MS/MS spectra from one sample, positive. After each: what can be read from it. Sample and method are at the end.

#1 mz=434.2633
146.0268:100 241.1890:90[C13H25N2O2+] 128.1067:82[C7H14NO+] 169.1328:49[C9H17N2O+] 100.0206:36 199.1475:32[C15H19+] 197.1639:26[C11H21N2O+] 86.0966:21[C5H12N+] 109.0997:18[C8H13+] 140.1428:18[C9H18N+] 225.1588:17[C12H21N2O2+] 95.0850:17[C7H11+] 145.0996:16[C11H13+] 213.1629:16[C16H21+] 181.1363:16 228.1041:15 149.1316:14[C11H17+] 431.2762:14
Annotation: Tentative composition C23H36N3O5+. A better scan would help confirm this. Estimated probability 0.73. Observed at 287 s.

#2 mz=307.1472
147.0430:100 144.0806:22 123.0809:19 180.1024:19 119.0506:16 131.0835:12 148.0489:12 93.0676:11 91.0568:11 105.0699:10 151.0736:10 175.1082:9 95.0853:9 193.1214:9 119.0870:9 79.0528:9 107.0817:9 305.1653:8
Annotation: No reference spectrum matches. No formula scored well. Small ions: 144.0806 C10H10N+, 123.0809 C8H11O+, 105.0699 C8H9+, 95.0853 C7H11+. Observed at 287 s.

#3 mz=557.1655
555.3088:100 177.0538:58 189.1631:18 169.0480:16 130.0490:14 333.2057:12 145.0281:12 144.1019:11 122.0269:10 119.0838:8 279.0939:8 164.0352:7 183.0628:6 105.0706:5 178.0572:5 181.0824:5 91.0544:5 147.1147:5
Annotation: Tentative composition C28H29O12+. A better scan would help confirm this. Observed at 312 s.

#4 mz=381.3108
346.2730:100[C22H36NO2+ (loss of H2O + NH3)] 363.2994:77[C22H39N2O2+ (loss of H2O)] 151.0747:60[C9H11O2+] 163.0745:52[C10H11O2+] 275.1994:41 292.2264:31[C18H30NO2+ (loss of C4H11NO)] 347.2760:27 175.1122:25[C12H15O+] 381.3091:23[precursor] 135.0802:23[C9H11O+] 164.0730:21 247.2045:18[C17H27O+] 350.3069:18 149.0953:18[C10H13O+] 364.3000:17 165.0915:16 229.1958:13 123.0806:12[C8H11O+]
Annotation: Tentative composition C22H41N2O3+. Estimated probability 0.55. Observed at 316 s.

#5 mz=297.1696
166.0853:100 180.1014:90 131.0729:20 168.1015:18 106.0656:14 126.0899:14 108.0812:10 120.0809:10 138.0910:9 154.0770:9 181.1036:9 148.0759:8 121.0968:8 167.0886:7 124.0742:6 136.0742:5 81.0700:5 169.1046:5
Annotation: Tentative composition C16H25O5+. The call may need more than this one scan. Some main peaks are unassigned, so the spectrum may be mixed. Observed at 329 s.

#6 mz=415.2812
413.2632:100 357.2792:97[C24H37O2+ (loss of H3NaO2)] 161.1309:49[C12H17+] 145.1007:47[C11H13+] 107.0850:46[C8H11+] 415.2834:45[precursor] 133.1007:41[C10H13+] 135.1165:36[C10H15+] 147.1165:35[C11H15+] 159.1151:34[C12H15+] 119.0848:34[C9H11+] 149.1329:33[C11H17+] 358.2814:32 211.1476:31[C16H19+] 157.1012:30[C12H13+] 187.1481:28[C14H19+] 173.1325:28[C13H17+] 95.0853:27[C7H11+]
Annotation: Composition C24H40NaO4+; not identified further. Estimated probability 0.96. Observed at 338 s.

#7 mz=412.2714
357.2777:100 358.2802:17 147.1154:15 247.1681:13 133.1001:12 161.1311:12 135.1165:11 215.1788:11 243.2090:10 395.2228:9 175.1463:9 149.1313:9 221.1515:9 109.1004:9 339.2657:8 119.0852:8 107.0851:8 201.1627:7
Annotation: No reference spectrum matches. No formula scored well. Small ions: 149.1313 C11H17+, 135.1165 C10H15+, 133.1001 C10H13+, 119.0852 C9H11+, 109.1004 C8H13+, 107.0851 C8H11+. Observed at 366 s.

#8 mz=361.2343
137.0588:100[C8H9O2+] 109.0646:12[C7H9O+] 138.0619:10 131.0001:10 361.2362:9[precursor] 163.0741:8[C10H11O2+] 305.2061:7 159.1144:7 123.0770:7 133.1016:7[C10H13+] 123.0442:6 165.0916:6 107.0849:5[C8H11+] 278.2466:5 291.1099:5
Annotation: Composition C22H33O4+; not identified further. A better scan would help confirm this. Estimated probability 0.96. Observed at 376 s.

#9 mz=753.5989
359.2919:100[C24H39O2+] 319.2220:44 457.3269:28[C29H45O4+] 123.0394:23 197.0779:22 458.3279:21 341.2018:21 360.2994:20[C24H40O2+•] 353.1949:20[C19H29O6+] 323.2737:18[C24H35+] 455.3148:15[C29H43O4+] 181.0820:15 151.0724:15 137.0555:15 121.0997:14[C9H13+] 307.1519:13[C17H23O5+] 163.1461:12 235.1281:12
Annotation: Composition C48H81O6+; not identified further. A better scan would help confirm this. Estimated probability 0.98. Observed at 422 s.

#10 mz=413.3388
151.0743:100[C9H11O2+] 149.1320:35[C11H17+] 165.0898:33[C10H13O2+] 413.3384:32[precursor] 201.1615:29[C15H21+] 215.1767:28 109.1002:27[C8H13+] 147.1158:27[C11H15+] 209.0777:25 149.0963:24[C10H13O+] 95.0851:24[C7H11+] 135.1146:23 121.0981:21 189.1635:19[C14H21+] 159.1135:18 175.1479:18[C13H19+] 177.0940:17 119.0842:16[C9H11+]
Annotation: Tentative composition C28H45O2+. Class: Steroids and steroid derivatives. Estimated probability 0.80. Observed at 433 s.

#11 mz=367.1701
123.0427:100 367.1723:15[precursor] 109.1015:14[C8H13+] 195.0968:12 223.0901:11 137.0596:11[C8H9O2+] 139.0748:11[C8H11O2+] 193.0817:11[C9H14NaO3+] 145.1005:10[C11H13+] 209.0763:10[C9H14NaO4+] 121.0610:10[C6H10NaO+] 179.1068:10[C11H15O2+] 237.1109:9[C13H17O4+] 111.0432:9[C6H7O2+] 121.0972:9 107.0840:9[C8H11+] 147.1127:9 123.1149:8
Annotation: Tentative composition C17H28NaO7+. The call may need more than this one scan. Estimated probability 0.51. Observed at 445 s.

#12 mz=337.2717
337.2716:100[precursor] 81.0699:73[C6H9+] 95.0847:71[C7H11+] 109.1003:48[C8H13+] 133.0997:33[C10H13+] 105.0696:29[C8H9+] 147.1159:26[C11H15+] 123.1153:26[C9H15+] 93.0694:26[C7H9+] 107.0856:22[C8H11+] 67.0545:20[C5H7+] 91.0540:19[C7H7+] 135.1157:19[C10H15+] 161.1322:18[C12H17+] 119.0854:15[C9H11+] 121.1006:13[C9H13+] 83.0847:13[C6H11+] 69.0701:12[C5H9+]
Annotation: A weak lead: MG 18:2, C21H38O4, [M+H-H2O]+. Estimated probability 0.57. Observed at 450 s.

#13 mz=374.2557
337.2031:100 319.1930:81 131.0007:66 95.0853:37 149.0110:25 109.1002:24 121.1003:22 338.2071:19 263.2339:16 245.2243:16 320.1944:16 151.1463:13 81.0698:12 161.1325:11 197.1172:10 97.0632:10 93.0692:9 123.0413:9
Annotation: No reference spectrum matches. No formula scored well. Small ions: 161.1325 C12H17+, 121.1003 C9H13+, 109.1002 C8H13+, 95.0853 C7H11+, 93.0692 C7H9+, 81.0698 C6H9+. Observed at 456 s.

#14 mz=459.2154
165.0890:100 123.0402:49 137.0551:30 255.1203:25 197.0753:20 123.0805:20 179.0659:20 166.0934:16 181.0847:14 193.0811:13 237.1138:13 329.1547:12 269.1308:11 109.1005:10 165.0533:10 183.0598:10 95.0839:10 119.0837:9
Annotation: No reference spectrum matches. No formula scored well. Small ions: 123.0805 C8H11O+, 109.1005 C8H13+. Observed at 514 s.

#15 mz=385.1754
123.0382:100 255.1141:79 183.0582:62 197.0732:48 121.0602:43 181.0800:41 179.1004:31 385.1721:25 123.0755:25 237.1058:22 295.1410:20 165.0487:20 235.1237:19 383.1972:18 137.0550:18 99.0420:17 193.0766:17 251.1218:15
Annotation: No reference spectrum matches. No formula scored well. Observed at 604 s.

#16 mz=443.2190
123.0398:100 255.1171:55 181.0806:50[C5H13N2O5+] 237.1079:49[C8H17N2O6+] 197.0746:43[C5H13N2O6+] 137.0550:39[C3H9N2O4+] 223.0907:38[C7H15N2O6+] 295.1461:36[C23H19+] 237.1403:35 209.0758:34[C6H13N2O6+] 443.2196:31[precursor] 195.0964:27[C6H15N2O5+] 183.0608:26[C4H11N2O6+] 165.0489:26[C4H9N2O5+] 235.1272:24[C9H19N2O5+] 193.0788:23 311.1442:23 441.2036:21
Annotation: Tentative composition C24H31N2O6+. The call may need more than this one scan. Estimated probability 0.63. Observed at 636 s.

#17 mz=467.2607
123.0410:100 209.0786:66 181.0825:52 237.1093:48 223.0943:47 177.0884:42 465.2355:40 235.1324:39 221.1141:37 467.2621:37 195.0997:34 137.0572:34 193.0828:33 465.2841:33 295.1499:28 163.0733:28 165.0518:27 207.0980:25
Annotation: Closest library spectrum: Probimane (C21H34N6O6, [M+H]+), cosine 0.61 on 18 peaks; too weak to name it. No formula scored well. Observed at 723 s.

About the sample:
Source: Mus musculus
MS platform: maXis
Study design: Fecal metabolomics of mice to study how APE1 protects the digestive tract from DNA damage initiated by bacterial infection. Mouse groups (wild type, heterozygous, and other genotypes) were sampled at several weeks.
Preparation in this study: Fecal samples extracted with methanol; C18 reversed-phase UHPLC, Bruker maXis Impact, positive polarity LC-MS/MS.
Run details: material: feces; method: C18 RP-UHPLC, positive mode, maXis Impact; extract: methanol
Data set: SEED Mouse Fecal
